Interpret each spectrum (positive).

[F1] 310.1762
55.9781 ... 2; 70.0651 ... 100 <C4H8N+>; 86.1096 ... 2; 86.1156 ... 2; 95.0319 ... 2; 98.0600 ... 17 <C5H8NO+>; 116.0705 ... 17 <C5H10NO2+ (loss of C10H14N2O2)>; 121.0283 ... 3; 126.0546 ... 11 <C6H8NO2+ (loss of C9H16N2O2)>; 195.1128 ... 9 <C10H15N2O2+ (loss of C5H9NO2)>; 213.1232 ... 49 <C10H17N2O3+ (loss of C5H7NO)>; 272.1338 ... 2; 310.1764 ... 43 <precursor>
Likely Pro-Pro-Pro, O=C(O)C1CCCN1C(=O)C1CCCN1C(=O)C1CCCN1 or a close isomer (C15H23N3O4, [M+H]+). Class: Polypeptides. RT 1.8 min.
Candidates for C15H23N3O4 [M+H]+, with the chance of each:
- Pro-Pro-Pro, O=C(O)C1CCCN1C(=O)C1CCCN1C(=O)C1CCCN1 (0.79)
- not listed (0.21)

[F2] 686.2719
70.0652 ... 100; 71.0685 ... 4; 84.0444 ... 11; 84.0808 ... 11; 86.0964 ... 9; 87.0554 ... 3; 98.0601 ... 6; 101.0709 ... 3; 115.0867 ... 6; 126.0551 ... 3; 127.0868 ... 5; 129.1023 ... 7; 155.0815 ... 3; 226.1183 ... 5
Tentative formulas, best first: C37H40N3O10+ 0.15. By mass alone: 129.1023 C6H13N2O+, 115.0867 C5H11N2O+, 98.0601 C5H8NO+, 86.0964 C5H12N+, 84.0808 C5H10N+, 84.0444 C4H6NO+, 70.0652 C4H8N+. Commonly read as 70.0652 (proline immonium), though other structures fit. RT 3.6 min.

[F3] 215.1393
55.0545 ... 7 <C4H7+ (loss of C6H12N2O3)>; 70.0652 ... 31 <C4H8N+ (loss of C6H11NO3)>; 72.0808 ... 83 <C4H10N+ (loss of C6H9NO3)>; 74.0965 ... 3; 88.1008 ... 2; 116.0706 ... 100 <C5H10NO2+ (loss of C5H9NO)>; 209.1135 ... 3; 215.1390 ... 16 <precursor>
Likely Valylproline, CC(C)C(N)C(=O)N1CCCC1C(=O)O or a close isomer (C10H18N2O3, [M+H]+). Class: Carboxylic acids and derivatives. RT 1.5 min.
Candidates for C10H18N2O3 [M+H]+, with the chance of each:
- Valylproline, CC(C)C(N)C(=O)N1CCCC1C(=O)O (0.77)
- not listed (0.23)

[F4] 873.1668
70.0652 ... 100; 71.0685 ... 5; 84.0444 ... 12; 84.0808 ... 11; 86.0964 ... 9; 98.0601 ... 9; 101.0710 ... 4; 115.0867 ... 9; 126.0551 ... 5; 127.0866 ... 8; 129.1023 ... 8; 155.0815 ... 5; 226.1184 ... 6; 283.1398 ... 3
By mass alone: 155.0815 C7H11N2O2+, 129.1023 C6H13N2O+, 127.0866 C6H11N2O+, 126.0551 C6H8NO2+, 115.0867 C5H11N2O+, 98.0601 C5H8NO+, 86.0964 C5H12N+, 84.0808 C5H10N+, 84.0444 C4H6NO+, 70.0652 C4H8N+. Commonly read as 70.0652 (proline immonium), though other structures fit. RT 3.6 min.

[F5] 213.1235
70.0652 ... 100 <C4H8N+ (loss of C6H9NO3)>; 116.0707 ... 17 <C5H10NO2+ (loss of C5H7NO)>; 213.1233 ... 31 <precursor>
Likely Pro-Pro, O=C(O)C1CCCN1C(=O)C1CCCN1 or a close isomer (C10H16N2O3, [M+H]+). Class: Carboxylic acids and derivatives. RT 1.1 min.
Candidates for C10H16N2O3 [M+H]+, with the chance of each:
- Pro-Pro, O=C(O)C1CCCN1C(=O)C1CCCN1 (0.75)
- not listed (0.25)

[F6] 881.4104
70.0652 ... 100 <C4H8N+>; 84.0444 ... 5 <C4H6NO+>; 115.0865 ... 18 <C5H11N2O+>; 130.0502 ... 6 <C5H8NO3+>; 147.0764 ... 20 <C5H11N2O3+>; 167.0818 ... 6 <C8H11N2O2+>; 226.1180 ... 17 <C10H16N3O3+>; 227.1022 ... 6 <C10H15N2O4+>; 244.1284 ... 30 <C10H18N3O4+>; 428.2093 ... 9; 485.2340 ... 12; 572.0590 ... 5; 710.3484 ... 20; 881.4050 ... 17 <precursor>
C36H57N12O14+; most likely C36H56N12O14 as [M+H]+. No structure assigned. RT 2.9 min.

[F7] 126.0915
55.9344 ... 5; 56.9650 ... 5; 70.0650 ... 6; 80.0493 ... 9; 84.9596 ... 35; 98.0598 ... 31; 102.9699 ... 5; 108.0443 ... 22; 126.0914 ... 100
Best ion formula, uncertain: C7H12NO+. May be an in-source fragment. RT 2.9 min.

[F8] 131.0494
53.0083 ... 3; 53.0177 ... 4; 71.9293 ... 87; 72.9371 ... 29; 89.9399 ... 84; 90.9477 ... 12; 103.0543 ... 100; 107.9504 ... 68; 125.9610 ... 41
[M+H-H2O]+ of C9H8O2; best candidate, uncertain: Cinnamic acid, O=C(O)C=Cc1ccccc1. Some main peaks are unassigned, so the spectrum may be mixed. RT 1.7 min.

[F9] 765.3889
70.0652 ... 100 <C4H8N+>; 126.0550 ... 7 <C6H8NO2+>; 141.1024 ... 23 <C7H13N2O+>; 147.0763 ... 14 <C5H11N2O3+>; 169.0972 ... 30 <C8H13N2O2+>; 195.1137 ... 7 <C10H15N2O2+>; 219.8756 ... 5; 244.1300 ... 15; 249.8237 ... 7; 340.1977 ... 7; 492.0410 ... 6; 522.2667 ... 22; 531.6454 ... 6; 765.3932 ... 39 <precursor>
C33H53N10O11+; most likely C33H52N10O11 as [M+H]+. No structure assigned. RT 2.8 min.
Candidates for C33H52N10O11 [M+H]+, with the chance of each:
- CC(N)C(=O)N1CCCC1C(=O)N1CCCC1C(=O)NC(C)C(=O)NCC(=O)NC(CCC(N)=O)C(=O)N1CCCC1C(=O)NC(CCC(N)=O)C(=O)O (in silico) (0.11)
- not listed (0.89)

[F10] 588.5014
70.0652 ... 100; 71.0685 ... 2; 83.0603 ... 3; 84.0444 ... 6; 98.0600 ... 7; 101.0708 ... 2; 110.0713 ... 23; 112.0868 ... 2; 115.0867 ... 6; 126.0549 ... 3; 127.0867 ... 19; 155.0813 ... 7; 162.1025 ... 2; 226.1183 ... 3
By mass alone: 155.0813 C7H11N2O2+, 127.0867 C6H11N2O+, 115.0867 C5H11N2O+, 110.0713 C5H8N3+, 98.0600 C5H8NO+, 84.0444 C4H6NO+, 70.0652 C4H8N+. Commonly read as 110.0713 (histidine immonium), 70.0652 (proline immonium), though other structures fit. RT 3.1 min.

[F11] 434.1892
57.0702 ... 8 <C4H9+>; 70.0652 ... 11 <C4H8N+>; 71.0858 ... 10 <C5H11+>; 72.0807 ... 19 <C4H10N+>; 84.0807 ... 8 <C5H10N+>; 85.1014 ... 9 <C6H13+>; 127.0866 ... 22 <C6H11N2O+>; 131.0718 ... 6; 158.1730 ... 6; 169.0970 ... 24 <C8H13N2O2+>; 182.7839 ... 7; 201.0697 ... 11; 323.1565 ... 6 <C12H27N4O2S2+ (loss of C5H5NO2)>; 434.1882 ... 100 <precursor>
Best ion formula, uncertain: C17H32N5O4S2+. RT 1.3 min.

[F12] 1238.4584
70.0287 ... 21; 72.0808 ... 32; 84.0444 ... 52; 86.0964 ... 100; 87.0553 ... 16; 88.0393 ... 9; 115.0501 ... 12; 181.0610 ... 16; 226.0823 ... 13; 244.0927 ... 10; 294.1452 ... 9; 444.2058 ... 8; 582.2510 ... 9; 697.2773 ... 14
By mass alone: 115.0501 C4H7N2O2+, 88.0393 C3H6NO2+, 87.0553 C3H7N2O+, 86.0964 C5H12N+, 84.0444 C4H6NO+, 72.0808 C4H10N+, 70.0287 C3H4NO+. Commonly read as 86.0964 (leucine or isoleucine immonium), 84.0444 (glutamate or glutamine fragment), though other structures fit. RT 3.5 min.

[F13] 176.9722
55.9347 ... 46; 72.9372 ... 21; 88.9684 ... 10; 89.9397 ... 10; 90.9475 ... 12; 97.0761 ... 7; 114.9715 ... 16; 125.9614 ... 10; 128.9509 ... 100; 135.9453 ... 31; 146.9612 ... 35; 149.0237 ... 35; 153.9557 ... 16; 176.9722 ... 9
Reads as inorganic or metal-containing ion. RT 1.3 min.

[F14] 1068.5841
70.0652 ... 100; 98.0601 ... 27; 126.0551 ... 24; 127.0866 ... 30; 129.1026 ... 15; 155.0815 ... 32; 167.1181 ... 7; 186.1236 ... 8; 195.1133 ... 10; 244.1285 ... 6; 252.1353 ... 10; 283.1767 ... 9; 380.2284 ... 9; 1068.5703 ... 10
By mass alone: 167.1181 C9H15N2O+, 155.0815 C7H11N2O2+, 129.1026 C6H13N2O+, 127.0866 C6H11N2O+, 126.0551 C6H8NO2+, 98.0601 C5H8NO+, 70.0652 C4H8N+. Commonly read as 70.0652 (proline immonium), though other structures fit. RT 3.1 min.

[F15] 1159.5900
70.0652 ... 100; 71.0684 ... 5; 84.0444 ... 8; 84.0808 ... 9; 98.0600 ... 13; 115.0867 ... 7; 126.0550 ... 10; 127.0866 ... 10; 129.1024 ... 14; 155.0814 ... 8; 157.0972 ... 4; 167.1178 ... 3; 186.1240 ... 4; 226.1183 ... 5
By mass alone: 155.0814 C7H11N2O2+, 129.1024 C6H13N2O+, 127.0866 C6H11N2O+, 126.0550 C6H8NO2+, 115.0867 C5H11N2O+, 98.0600 C5H8NO+, 84.0808 C5H10N+, 84.0444 C4H6NO+, 70.0652 C4H8N+. Commonly read as 70.0652 (proline immonium), though other structures fit. RT 3.3 min.

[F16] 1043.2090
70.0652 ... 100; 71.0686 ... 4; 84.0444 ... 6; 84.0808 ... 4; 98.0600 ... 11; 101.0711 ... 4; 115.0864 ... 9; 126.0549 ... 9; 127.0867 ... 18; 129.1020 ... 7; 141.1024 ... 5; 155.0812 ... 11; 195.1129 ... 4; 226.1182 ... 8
By mass alone: 155.0812 C7H11N2O2+, 129.1020 C6H13N2O+, 127.0867 C6H11N2O+, 126.0549 C6H8NO2+, 115.0864 C5H11N2O+, 98.0600 C5H8NO+, 84.0444 C4H6NO+, 70.0652 C4H8N+. Commonly read as 70.0652 (proline immonium), though other structures fit. RT 3.4 min.

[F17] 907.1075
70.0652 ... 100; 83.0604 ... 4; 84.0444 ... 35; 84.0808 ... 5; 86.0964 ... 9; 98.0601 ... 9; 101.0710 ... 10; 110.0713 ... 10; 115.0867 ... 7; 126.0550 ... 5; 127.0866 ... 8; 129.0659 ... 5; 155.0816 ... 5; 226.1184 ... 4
By mass alone: 155.0816 C7H11N2O2+, 129.0659 C5H9N2O2+, 127.0866 C6H11N2O+, 115.0867 C5H11N2O+, 110.0713 C5H8N3+, 101.0710 C4H9N2O+, 98.0601 C5H8NO+, 86.0964 C5H12N+, 84.0444 C4H6NO+, 70.0652 C4H8N+. Commonly read as 84.0444 (glutamate or glutamine fragment), 70.0652 (proline immonium), though other structures fit. RT 3.5 min.

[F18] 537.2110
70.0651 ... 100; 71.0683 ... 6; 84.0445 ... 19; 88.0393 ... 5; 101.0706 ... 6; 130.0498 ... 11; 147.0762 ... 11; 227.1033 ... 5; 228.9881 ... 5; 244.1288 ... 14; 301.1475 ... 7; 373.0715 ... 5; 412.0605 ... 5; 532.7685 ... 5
By mass alone: 147.0762 C5H11N2O3+, 130.0498 C5H8NO3+, 101.0706 C4H9N2O+, 88.0393 C3H6NO2+, 84.0445 C4H6NO+, 70.0651 C4H8N+. Commonly read as 84.0445 (glutamate or glutamine fragment), 70.0651 (proline immonium), though other structures fit. RT 1.1 min.

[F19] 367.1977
70.0652 ... 100 <C4H8N+>; 89.8770 ... 1; 90.8681 ... 1; 97.9129 ... 1; 116.0704 ... 6 <C5H10NO2+>; 127.0866 ... 59 <C6H11N2O+>; 129.0363 ... 1; 155.0814 ... 35 <C7H11N2O2+>; 213.1232 ... 31 <C10H17N2O3+ (loss of C7H10N2O2)>; 252.1351 ... 15 <C12H18N3O3+ (loss of C5H9NO2)>; 367.1963 ... 10 <precursor>
[M+H]+ of C17H26N4O5; a weak lead is NCC(=O)N1CCCC1C(=O)N1CCCC1C(=O)N1CCCC1C(=O)O or something close to it. Class: Polypeptides. RT 1.9 min.
Candidates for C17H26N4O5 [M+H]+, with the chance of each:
- NCC(=O)N1CCCC1C(=O)N1CCCC1C(=O)N1CCCC1C(=O)O (0.65)
- not listed (0.35)

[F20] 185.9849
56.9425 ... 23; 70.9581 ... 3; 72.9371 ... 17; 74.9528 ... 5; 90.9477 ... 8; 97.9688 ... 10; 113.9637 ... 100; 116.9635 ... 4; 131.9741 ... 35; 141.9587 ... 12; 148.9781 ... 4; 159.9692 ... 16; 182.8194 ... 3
Reads as inorganic or metal-containing ion. RT 1.5 min.

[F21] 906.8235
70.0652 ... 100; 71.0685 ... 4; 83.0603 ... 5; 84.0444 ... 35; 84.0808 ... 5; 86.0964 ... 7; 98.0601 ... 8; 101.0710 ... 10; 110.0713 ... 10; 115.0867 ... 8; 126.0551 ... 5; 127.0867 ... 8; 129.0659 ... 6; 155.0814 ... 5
By mass alone: 129.0659 C5H9N2O2+, 127.0867 C6H11N2O+, 126.0551 C6H8NO2+, 115.0867 C5H11N2O+, 110.0713 C5H8N3+, 101.0710 C4H9N2O+, 98.0601 C5H8NO+, 86.0964 C5H12N+, 84.0444 C4H6NO+, 70.0652 C4H8N+. Commonly read as 84.0444 (glutamate or glutamine fragment), 70.0652 (proline immonium), though other structures fit. RT 3.5 min.

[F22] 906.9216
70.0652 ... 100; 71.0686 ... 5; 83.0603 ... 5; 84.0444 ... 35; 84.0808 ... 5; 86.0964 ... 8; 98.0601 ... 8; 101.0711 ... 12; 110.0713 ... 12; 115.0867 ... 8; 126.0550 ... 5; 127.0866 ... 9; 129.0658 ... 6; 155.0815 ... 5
By mass alone: 155.0815 C7H11N2O2+, 129.0658 C5H9N2O2+, 127.0866 C6H11N2O+, 115.0867 C5H11N2O+, 110.0713 C5H8N3+, 101.0711 C4H9N2O+, 98.0601 C5H8NO+, 86.0964 C5H12N+, 84.0808 C5H10N+, 84.0444 C4H6NO+, 70.0652 C4H8N+. Commonly read as 84.0444 (glutamate or glutamine fragment), 70.0652 (proline immonium), though other structures fit. RT 3.5 min.

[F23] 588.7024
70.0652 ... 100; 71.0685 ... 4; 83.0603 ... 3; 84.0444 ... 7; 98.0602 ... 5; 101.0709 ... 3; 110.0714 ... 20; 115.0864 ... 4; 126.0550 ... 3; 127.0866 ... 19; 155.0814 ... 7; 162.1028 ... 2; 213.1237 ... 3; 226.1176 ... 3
By mass alone: 155.0814 C7H11N2O2+, 127.0866 C6H11N2O+, 110.0714 C5H8N3+, 98.0602 C5H8NO+, 84.0444 C4H6NO+, 70.0652 C4H8N+. Commonly read as 110.0714 (histidine immonium), 70.0652 (proline immonium), though other structures fit. RT 3.1 min.

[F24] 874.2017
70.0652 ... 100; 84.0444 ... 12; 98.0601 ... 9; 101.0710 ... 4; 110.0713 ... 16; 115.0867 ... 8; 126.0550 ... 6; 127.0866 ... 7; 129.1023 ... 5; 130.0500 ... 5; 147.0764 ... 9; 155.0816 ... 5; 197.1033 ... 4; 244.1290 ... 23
By mass alone: 155.0816 C7H11N2O2+, 147.0764 C5H11N2O3+, 127.0866 C6H11N2O+, 126.0550 C6H8NO2+, 115.0867 C5H11N2O+, 110.0713 C5H8N3+, 98.0601 C5H8NO+, 84.0444 C4H6NO+, 70.0652 C4H8N+. Commonly read as 110.0713 (histidine immonium), 70.0652 (proline immonium), though other structures fit. RT 3.2 min.

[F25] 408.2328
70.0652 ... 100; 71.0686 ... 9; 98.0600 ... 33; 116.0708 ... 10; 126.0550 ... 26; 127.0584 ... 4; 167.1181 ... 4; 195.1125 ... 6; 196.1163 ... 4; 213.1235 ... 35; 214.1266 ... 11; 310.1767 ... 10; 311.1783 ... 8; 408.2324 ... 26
C20H31N4O5+; most likely C20H30N4O5 as [M+H]+. No structure assigned. What was isolated is the M+1 isotope of that ion. RT 2.7 min.

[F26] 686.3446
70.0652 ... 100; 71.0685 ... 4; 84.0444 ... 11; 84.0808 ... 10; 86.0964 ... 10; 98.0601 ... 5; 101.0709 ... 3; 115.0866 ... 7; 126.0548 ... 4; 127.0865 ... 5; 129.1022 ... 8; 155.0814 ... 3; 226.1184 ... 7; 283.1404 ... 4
By mass alone: 129.1022 C6H13N2O+, 127.0865 C6H11N2O+, 115.0866 C5H11N2O+, 98.0601 C5H8NO+, 86.0964 C5H12N+, 84.0808 C5H10N+, 84.0444 C4H6NO+, 70.0652 C4H8N+. Commonly read as 70.0652 (proline immonium), though other structures fit. RT 3.6 min.

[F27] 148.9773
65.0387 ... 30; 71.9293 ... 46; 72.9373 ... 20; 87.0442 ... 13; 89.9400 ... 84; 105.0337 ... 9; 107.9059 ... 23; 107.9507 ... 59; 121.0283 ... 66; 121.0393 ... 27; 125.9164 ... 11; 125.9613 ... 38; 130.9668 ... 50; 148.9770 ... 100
Reads as inorganic or metal-containing ion. RT 1.2 min.

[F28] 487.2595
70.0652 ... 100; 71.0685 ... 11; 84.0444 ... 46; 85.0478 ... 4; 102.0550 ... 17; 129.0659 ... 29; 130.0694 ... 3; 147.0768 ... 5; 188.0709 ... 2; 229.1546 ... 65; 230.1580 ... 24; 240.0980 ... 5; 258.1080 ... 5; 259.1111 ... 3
Composition C21H36N5O8+; not identified further. What was isolated is the M+1 isotope of that ion. RT 3.4 min.

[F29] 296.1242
85.0396 ... 100 <C3H5N2O+>; 87.0553 ... 65 <C3H7N2O+>; 107.0491 ... 61 <C7H7O+ (loss of C6H11N3O4)>; 119.0493 ... 46 <C8H7O+ (loss of C5H11N3O4)>; 123.0442 ... 42 <C7H7O2+ (loss of C6H11N3O3)>; 136.0758 ... 72 <C8H10NO+ (loss of C5H8N2O4)>; 147.0442 ... 22 <C9H7O2+ (loss of C4H11N3O3)>; 165.0548 ... 43 <C9H9O3+ (loss of C4H9N3O2)>; 182.0808 ... 32 <C9H12NO3+ (loss of C4H6N2O2)>; 198.0545 ... 30 <C12H8NO2+ (loss of CH10N2O3)>; 216.0654 ... 57 <C12H10NO3+ (loss of CH8N2O2)>; 237.0867 ... 49 <C11H13N2O4+ (loss of C2H5NO)>; 262.0708 ... 80; 279.0968 ... 43 <C13H15N2O5+ (loss of NH3)>
[M+H]+ of C13H17N3O5; a weak lead is Asparaginyl-Tyrosine, NC(=O)CC(N)C(=O)NC(Cc1ccc(O)cc1)C(=O)O or something close to it. Class: Carboxylic acids and derivatives. RT 1.1 min.
Candidates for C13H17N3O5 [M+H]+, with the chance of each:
- Asparaginyl-Tyrosine, NC(=O)CC(N)C(=O)NC(Cc1ccc(O)cc1)C(=O)O (0.61)
- not listed (0.39)

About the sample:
Species: Homo sapiens
Acquired on: Q Exactive
Sample: treatment: after Trikafta; clinical group: cystic fibrosis
Dataset: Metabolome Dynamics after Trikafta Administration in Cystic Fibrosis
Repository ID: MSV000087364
